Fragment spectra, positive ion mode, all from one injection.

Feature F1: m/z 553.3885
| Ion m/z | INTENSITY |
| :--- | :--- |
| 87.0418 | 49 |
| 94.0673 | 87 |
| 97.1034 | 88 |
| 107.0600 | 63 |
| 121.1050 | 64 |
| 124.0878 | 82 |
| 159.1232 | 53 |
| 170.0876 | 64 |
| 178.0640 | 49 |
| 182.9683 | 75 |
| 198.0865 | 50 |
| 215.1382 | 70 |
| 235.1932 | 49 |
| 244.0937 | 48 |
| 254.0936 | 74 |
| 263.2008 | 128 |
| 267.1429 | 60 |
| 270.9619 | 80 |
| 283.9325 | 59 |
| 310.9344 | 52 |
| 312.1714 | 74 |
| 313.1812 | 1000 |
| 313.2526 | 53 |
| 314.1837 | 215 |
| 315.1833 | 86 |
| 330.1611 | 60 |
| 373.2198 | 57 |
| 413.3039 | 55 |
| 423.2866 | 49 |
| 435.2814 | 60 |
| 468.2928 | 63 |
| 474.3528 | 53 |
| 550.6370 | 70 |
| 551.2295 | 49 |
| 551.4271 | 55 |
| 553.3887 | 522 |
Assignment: Ion formula probably C30H58NaO5S+. This scan alone may not settle the call. Elutes at 10.4 min.
Ranked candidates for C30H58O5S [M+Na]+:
  Didodecyl 3,3'-sulphinylbispropionate, CCCCCCCCCCCCOC(=O)CC[S+]([O-])CCC(=O)OCCCCCCCCCCCC 24%
  other 76%
Peak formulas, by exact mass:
  235.1932: C12H27O4+
  267.1429: C15H23O2S+
  413.3039: C22H46NaO3S+
  423.2866: C23H44NaO3S+
  553.3887: C30H58NaO5S+ precursor

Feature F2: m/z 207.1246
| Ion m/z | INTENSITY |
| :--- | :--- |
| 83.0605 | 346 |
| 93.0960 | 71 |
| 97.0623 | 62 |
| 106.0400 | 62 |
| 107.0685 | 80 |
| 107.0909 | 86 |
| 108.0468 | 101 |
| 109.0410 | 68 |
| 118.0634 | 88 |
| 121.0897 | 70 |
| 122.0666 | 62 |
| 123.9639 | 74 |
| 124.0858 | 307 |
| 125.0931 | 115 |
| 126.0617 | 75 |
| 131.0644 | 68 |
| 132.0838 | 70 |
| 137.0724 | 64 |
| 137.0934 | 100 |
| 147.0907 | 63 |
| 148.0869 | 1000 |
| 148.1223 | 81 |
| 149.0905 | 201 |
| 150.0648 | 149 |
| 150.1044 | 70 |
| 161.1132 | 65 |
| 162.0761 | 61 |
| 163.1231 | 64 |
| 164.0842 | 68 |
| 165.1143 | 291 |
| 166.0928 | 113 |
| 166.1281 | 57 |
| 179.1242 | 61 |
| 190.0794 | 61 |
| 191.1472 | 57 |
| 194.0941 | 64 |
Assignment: Ion formula probably C10H15N4O+. This scan alone may not settle the call. Elutes at 10.3 min.
Peak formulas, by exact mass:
  83.0605: C4H7N2+
  106.0400: C5H4N3+
  109.0410: C5H5N2O+ (loss of C5H10N2)
  118.0634: C8H8N+ (loss of C2H7N3O)
  124.0858: C6H10N3+ (loss of C4H5NO)
  137.0724: C7H9N2O+ (loss of C3H6N2)
  147.0907: C9H11N2+ (loss of CH4N2O)
  148.0869: C8H10N3+ (loss of C2H5NO)
  150.0648: C7H8N3O+ (loss of C3H7N)
  165.1143: C8H13N4+ (loss of C2H2O)

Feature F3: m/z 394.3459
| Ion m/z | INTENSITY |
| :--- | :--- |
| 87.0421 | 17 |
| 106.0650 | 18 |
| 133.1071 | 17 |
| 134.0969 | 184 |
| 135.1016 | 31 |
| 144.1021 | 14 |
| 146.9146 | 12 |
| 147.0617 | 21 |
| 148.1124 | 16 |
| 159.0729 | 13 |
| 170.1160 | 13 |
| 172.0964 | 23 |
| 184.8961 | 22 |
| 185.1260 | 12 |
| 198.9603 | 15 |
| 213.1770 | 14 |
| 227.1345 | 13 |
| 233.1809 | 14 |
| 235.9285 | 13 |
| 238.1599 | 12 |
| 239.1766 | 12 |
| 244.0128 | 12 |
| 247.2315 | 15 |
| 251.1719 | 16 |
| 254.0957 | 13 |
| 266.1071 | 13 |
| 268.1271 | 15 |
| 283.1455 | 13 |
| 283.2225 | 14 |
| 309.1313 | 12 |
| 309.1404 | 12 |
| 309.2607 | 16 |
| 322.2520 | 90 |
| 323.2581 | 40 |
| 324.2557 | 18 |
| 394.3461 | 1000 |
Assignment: [M+H]+ of C28H43N; best candidate, uncertain: DODPA, CC(C)(C)CC(C)(C)c1ccc(Nc2ccc(C(C)(C)CC(C)(C)C)cc2)cc1. Elutes at 10.1 min.
Ranked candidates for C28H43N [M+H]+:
  DODPA, CC(C)(C)CC(C)(C)c1ccc(Nc2ccc(C(C)(C)CC(C)(C)C)cc2)cc1 56%
  CCC(C)CC(C)(C)c1ccc(Nc2ccc(C(C)(C)CC(C)(C)C)cc2)cc1 6%
  other 38%
Peak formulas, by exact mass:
  106.0650: C7H8N+
  134.0969: C9H12N+
  148.1124: C10H14N+
  238.1599: C17H20N+
  309.2607: C23H33+ (loss of C5H11N)
  322.2520: C23H32N+ (loss of C5H12)
  394.3461: C28H44N+ precursor

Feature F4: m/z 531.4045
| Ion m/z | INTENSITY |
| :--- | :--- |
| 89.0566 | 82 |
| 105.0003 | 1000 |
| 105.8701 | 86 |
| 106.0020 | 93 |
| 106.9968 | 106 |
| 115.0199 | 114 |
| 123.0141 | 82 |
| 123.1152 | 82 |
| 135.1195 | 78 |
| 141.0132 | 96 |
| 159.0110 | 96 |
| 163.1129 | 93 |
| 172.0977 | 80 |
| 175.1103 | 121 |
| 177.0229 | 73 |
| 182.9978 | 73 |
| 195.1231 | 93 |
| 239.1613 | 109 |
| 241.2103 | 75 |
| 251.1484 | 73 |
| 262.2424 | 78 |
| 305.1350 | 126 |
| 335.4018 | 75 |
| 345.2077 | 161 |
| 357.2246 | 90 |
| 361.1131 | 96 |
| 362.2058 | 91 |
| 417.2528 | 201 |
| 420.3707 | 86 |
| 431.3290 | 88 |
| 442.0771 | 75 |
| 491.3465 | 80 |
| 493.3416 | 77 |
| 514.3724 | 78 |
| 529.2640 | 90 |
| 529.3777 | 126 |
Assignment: [M+H]+ of C30H58O5S; a weak lead is Didodecyl 3,3'-sulphinylbispropionate, CCCCCCCCCCCCOC(=O)CC[S+]([O-])CCC(=O)OCCCCCCCCCCCC or something close to it. Elutes at 10.3 min.
Ranked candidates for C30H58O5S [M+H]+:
  Didodecyl 3,3'-sulphinylbispropionate, CCCCCCCCCCCCOC(=O)CC[S+]([O-])CCC(=O)OCCCCCCCCCCCC 68%
  other 32%
Peak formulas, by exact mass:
  105.0003: C3H5O2S+
  115.0199: C5H7OS+
  123.1152: C9H15+
  159.0110: C6H7O3S+
  163.1129: C11H15O+
  175.1103: C12H15O+
  177.0229: C6H9O4S+
  195.1231: C8H19O5+
  251.1484: C15H23OS+
  345.2077: C18H33O4S+

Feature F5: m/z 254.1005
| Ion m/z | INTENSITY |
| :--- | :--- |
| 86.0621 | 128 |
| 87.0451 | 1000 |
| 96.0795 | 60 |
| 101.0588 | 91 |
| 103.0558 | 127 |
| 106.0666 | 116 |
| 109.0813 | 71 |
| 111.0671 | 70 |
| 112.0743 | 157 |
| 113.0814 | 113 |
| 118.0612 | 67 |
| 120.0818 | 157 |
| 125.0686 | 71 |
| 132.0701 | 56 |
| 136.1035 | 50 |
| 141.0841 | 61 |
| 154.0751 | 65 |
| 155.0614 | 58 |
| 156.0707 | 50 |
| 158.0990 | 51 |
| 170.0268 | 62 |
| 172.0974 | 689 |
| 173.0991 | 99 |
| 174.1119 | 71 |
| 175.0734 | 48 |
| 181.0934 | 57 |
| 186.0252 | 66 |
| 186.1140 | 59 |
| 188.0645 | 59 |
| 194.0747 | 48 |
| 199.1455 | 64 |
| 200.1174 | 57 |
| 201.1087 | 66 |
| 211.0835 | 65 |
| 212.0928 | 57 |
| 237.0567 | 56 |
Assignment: Ion formula probably C10H17NNaO5+. Another ion of the same compound would help confirm this. Elutes at 10.3 min.
Peak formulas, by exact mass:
  87.0451: C4H7O2+
  101.0588: C5H9O2+
  103.0558: C8H7+
  106.0666: C7H8N+
  118.0612: C6H9NNa+
  120.0818: C8H10N+
  172.0974: C8H14NO3+ (loss of C2H3NaO2)
  174.1119: C8H16NO3+ (loss of C2HNaO2)
  175.0734: C9H12NaO2+ (loss of CH5NO3)
  186.1140: C9H16NO3+ (loss of CHNaO2)
  212.0928: C10H14NO4+ (loss of H3NaO)

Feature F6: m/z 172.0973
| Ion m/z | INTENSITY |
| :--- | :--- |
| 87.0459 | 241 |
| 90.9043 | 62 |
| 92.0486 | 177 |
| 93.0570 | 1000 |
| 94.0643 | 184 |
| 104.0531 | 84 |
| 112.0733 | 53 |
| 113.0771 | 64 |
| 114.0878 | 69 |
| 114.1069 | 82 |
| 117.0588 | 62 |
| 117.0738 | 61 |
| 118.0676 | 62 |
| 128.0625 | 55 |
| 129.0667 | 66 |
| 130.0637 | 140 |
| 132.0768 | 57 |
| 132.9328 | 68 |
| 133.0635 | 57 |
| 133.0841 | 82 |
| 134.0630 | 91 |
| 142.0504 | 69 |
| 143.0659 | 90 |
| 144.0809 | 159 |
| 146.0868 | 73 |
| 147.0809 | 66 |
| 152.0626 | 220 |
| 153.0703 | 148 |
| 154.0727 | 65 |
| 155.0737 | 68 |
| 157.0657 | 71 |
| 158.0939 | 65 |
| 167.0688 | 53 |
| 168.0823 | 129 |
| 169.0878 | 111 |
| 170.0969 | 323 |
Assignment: Ion formula probably C8H14NO3+. Elutes at 10.1 min.
Peak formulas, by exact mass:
  87.0459: C4H7O2+ (loss of C4H7NO)
  92.0486: C6H6N+ (loss of C2H8O3)
  94.0643: C6H8N+ (loss of C2H6O3)
  142.0504: C6H8NO3+ (loss of C2H6)

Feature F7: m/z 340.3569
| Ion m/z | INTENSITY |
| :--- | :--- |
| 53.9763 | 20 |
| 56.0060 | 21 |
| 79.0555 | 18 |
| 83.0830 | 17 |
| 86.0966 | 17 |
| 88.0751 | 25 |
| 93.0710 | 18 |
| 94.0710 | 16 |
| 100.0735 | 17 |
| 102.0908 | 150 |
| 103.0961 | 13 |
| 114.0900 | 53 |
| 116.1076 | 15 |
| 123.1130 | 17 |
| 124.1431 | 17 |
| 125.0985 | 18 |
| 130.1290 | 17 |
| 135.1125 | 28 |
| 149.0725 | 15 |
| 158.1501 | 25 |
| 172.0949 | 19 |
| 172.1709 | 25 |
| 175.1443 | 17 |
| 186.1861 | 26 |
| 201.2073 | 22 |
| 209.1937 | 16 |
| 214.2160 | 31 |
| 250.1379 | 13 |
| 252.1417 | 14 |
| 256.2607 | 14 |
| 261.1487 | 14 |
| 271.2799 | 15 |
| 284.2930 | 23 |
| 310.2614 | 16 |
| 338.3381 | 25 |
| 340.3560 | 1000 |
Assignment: Ion formula probably C22H46NO+. Elutes at 10.1 min.
Ranked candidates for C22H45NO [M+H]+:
  Docosanamide, CCCCCCCCCCCCCCCCCCCCCC(N)=O 20%
  N,N-dimethylicosanamide, CCCCCCCCCCCCCCCCCCCC(=O)N(C)C 4%
  N-propylnonadecanamide, CCCCCCCCCCCCCCCCCCC(=O)NCCC 4%
  other 72%
Peak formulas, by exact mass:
  79.0555: C6H7+
  86.0966: C5H12N+
  88.0751: C4H10NO+
  93.0710: C7H9+
  102.0908: C5H12NO+
  114.0900: C6H12NO+
  116.1076: C6H14NO+
  172.1709: C10H22NO+
  186.1861: C11H24NO+
  214.2160: C13H28NO+
  284.2930: C18H38NO+ (loss of C4H8)
  340.3560: C22H46NO+ precursor

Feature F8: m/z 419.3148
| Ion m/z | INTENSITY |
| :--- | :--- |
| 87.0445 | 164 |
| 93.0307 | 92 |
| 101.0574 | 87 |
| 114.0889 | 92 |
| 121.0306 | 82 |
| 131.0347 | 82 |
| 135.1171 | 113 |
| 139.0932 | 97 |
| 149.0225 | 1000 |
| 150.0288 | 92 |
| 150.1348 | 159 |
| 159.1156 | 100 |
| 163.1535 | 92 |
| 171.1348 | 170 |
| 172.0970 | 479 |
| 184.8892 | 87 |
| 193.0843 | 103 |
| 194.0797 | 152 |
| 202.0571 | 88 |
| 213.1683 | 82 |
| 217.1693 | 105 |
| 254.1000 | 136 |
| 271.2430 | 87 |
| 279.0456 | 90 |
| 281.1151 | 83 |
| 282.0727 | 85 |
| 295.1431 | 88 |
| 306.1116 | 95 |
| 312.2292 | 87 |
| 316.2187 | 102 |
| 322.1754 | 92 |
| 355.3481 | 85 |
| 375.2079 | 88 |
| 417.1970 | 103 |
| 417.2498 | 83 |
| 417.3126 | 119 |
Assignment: Ion formula probably C26H43O4+. Elutes at 9.9 min.

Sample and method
Instrument: maXis
Run type: blank
Method: C18 reversed phase, positive mode, LC-MS/MS, maXis Impact
Title: Swab background analysis of catchall buccal swabs
